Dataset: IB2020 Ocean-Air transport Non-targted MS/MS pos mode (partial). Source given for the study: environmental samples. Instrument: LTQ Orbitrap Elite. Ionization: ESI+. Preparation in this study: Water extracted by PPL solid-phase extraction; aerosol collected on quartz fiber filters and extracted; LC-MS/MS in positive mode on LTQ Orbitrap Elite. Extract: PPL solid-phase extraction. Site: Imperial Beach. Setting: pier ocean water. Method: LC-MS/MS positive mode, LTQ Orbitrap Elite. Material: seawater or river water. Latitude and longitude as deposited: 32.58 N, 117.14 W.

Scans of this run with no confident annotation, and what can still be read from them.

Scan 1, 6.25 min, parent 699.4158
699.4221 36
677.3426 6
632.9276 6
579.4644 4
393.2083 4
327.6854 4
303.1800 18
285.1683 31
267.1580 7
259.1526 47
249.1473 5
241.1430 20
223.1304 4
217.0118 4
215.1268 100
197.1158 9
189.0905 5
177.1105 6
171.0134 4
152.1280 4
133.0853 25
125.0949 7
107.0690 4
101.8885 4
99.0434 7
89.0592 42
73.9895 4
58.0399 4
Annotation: Best ion formula, uncertain: C33H63O15+. This ion alone may not settle the call.
Fragment ions: 89.0592 C4H9O2+ | 99.0434 C5H7O2+ | 125.0949 C8H13O+ | 177.1105 C8H17O4+ | 189.0905 C12H13O2+ | 197.1158 C11H17O3+ | 215.1268 C11H19O4+ | 241.1430 C13H21O4+ | 249.1473 C15H21O3+ | 259.1526 C13H23O5+ | 267.1580 C15H23O4+ | 285.1683 C15H25O5+

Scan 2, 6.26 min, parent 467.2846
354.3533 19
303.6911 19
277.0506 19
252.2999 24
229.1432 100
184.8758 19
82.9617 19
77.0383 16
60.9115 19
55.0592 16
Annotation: Best ion formula, uncertain: C22H43O10+. This ion alone may not settle the call.

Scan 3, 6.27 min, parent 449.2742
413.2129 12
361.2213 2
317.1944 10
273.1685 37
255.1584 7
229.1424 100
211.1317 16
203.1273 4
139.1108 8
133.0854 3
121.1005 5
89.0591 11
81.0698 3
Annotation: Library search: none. Formula candidates: C22H41O9+ (score 0.79, explains 85%). If right, neutral C22H40O9, [M+H]+. Assuming C22H41O9+: fragment formulas: 317.1944 C16H29O6+, 273.1685 C14H25O5+, 255.1584 C14H23O4+, 229.1424 C12H21O4+, 211.1317 C12H19O3+, 203.1273 C10H19O4+, 139.1108 C9H15O+, 121.1005 C9H13+, 89.0591 C4H9O2+.

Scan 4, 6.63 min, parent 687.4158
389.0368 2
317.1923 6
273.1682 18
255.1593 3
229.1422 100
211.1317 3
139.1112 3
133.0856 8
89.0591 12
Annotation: Best ion formula, uncertain: C32H63O15+.
Fragment ions: 89.0591 C4H9O2+ | 229.1422 C12H21O4+ | 273.1682 C14H25O5+

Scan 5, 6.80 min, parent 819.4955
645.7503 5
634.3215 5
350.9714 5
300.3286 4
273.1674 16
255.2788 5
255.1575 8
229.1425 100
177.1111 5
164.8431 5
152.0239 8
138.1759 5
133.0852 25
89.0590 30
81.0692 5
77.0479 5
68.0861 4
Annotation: Best ion formula, uncertain: C38H75O18+. This ion alone may not settle the call.
Fragment ions: 81.0692 C6H9+ | 89.0590 C4H9O2+ | 177.1111 C8H17O4+ | 229.1425 C12H21O4+ | 255.1575 C14H23O4+ | 273.1674 C14H25O5+

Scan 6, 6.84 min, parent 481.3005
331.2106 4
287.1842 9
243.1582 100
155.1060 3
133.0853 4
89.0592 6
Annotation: Best ion formula, uncertain: C23H45O10+. This ion alone may not settle the call.
Fragment ions: 89.0592 C4H9O2+ | 243.1582 C13H23O4+ | 287.1842 C15H27O5+

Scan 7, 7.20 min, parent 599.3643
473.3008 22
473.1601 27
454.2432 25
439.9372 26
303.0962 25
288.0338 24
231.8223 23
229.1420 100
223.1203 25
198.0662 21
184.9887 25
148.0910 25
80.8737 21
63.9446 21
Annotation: Best ion formula, uncertain: C28H55O13+. This ion alone may not settle the call.

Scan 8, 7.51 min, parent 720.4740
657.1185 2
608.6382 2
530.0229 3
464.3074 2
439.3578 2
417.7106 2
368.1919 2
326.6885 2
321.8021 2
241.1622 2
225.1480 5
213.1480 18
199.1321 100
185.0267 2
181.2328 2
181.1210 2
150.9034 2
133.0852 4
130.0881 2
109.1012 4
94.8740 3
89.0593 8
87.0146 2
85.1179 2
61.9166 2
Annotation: Best ion formula, uncertain: C33H70NO15+.
Fragment ions: 89.0593 C4H9O2+ | 109.1012 C8H13+ | 199.1321 C11H19O3+ | 213.1480 C12H21O3+ | 225.1480 C13H21O3+

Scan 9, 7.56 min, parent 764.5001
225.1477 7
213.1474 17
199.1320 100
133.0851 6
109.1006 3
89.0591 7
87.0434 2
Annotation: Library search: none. No confident formula. Fragments with one fitting formula: 89.0591 C4H9O2+.

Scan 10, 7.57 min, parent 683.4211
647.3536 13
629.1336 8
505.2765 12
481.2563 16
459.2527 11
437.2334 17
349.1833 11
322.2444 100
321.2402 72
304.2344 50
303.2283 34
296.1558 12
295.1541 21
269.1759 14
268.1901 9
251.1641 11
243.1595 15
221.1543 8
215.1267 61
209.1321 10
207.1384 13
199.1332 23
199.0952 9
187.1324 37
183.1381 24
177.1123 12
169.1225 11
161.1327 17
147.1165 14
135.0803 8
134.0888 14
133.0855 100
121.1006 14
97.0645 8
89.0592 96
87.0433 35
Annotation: Best ion formula, uncertain: C33H63O14+.
Fragment ions: 87.0433 C4H7O2+ | 89.0592 C4H9O2+ | 97.0645 C6H9O+ | 121.1006 C9H13+ | 135.0803 C9H11O+ | 147.1165 C11H15+ | 187.1324 C10H19O3+ | 199.0952 C10H15O4+ | 209.1321 C16H17+ | 215.1267 C11H19O4+ | 321.2402 C20H33O3+ | 349.1833 C16H29O8+

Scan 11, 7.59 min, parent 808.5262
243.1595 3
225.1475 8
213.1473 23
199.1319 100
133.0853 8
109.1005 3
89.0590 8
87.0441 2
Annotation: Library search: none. No confident formula. Fragments with one fitting formula: 89.0590 C4H9O2+.

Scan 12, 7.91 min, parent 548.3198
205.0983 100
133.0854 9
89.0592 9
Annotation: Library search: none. Formula candidates: C28H47NNaO8+ (score 0.08, explains 94%). Fragments with one fitting formula: 89.0592 C4H9O2+.

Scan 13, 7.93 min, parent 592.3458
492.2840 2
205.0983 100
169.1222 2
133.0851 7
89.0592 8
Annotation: Likely formula C30H51NO9 ([M+Na]+, ion C30H51NNaO9+). This ion alone may not settle the call.
Fragment ions: 89.0592 C4H9O2+

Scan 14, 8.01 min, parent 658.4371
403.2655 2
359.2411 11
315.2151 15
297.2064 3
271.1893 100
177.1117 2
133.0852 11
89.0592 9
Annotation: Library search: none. Formula candidates: C31H64NO13+ (score 0.73, explains 92%). If right, neutral C31H60O13, [M+NH4]+. Assuming C31H64NO13+: peaks explained: 359.2411 C19H35O6+, 315.2151 C17H31O5+, 271.1893 C15H27O4+, 89.0592 C4H9O2+.

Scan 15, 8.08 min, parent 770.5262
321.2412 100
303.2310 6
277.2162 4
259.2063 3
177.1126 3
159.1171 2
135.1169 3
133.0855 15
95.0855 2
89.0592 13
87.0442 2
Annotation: Best ion formula, uncertain: C36H77NNaO14+. This ion alone may not settle the call.
Fragment ions: 89.0592 C4H9O2+ | 303.2310 C20H31O2+ | 321.2412 C20H33O3+

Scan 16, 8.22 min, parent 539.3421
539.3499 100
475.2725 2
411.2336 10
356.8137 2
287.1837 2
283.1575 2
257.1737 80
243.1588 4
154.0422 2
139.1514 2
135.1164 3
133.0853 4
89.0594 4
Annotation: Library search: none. No confident formula. Fragments with one fitting formula: 89.0594 C4H9O2+.
